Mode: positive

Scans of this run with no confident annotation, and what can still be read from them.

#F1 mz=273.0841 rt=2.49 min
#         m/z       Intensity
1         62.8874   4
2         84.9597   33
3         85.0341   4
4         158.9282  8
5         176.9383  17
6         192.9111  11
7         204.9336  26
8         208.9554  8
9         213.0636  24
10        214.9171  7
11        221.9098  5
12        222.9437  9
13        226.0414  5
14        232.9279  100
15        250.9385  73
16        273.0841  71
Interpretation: Ion formula C12H14N2NaO4+; adduct and structure open. Another ion of the same compound would help confirm this. Much of the strong signal is not assigned to this ion.

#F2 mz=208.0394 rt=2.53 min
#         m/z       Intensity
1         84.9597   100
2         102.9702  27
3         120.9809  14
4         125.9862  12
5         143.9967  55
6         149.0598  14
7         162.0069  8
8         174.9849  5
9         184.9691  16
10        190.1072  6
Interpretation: Reads as calcium adduct ion (CaC7H10N3O2+). (p = 0.80)

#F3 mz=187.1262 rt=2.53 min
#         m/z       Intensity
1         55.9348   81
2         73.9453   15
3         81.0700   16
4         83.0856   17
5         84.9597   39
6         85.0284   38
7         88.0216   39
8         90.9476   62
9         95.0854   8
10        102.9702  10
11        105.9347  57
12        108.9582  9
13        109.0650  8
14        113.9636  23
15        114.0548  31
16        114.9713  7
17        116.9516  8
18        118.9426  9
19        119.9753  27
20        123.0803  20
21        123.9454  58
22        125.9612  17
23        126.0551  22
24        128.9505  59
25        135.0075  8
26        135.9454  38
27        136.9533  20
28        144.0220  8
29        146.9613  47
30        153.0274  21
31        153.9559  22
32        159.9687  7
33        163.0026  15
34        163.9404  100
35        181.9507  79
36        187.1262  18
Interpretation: Ion formula probably C9H19N2S+. The call may need more than this one scan. Much of the strong signal is not assigned to this ion.
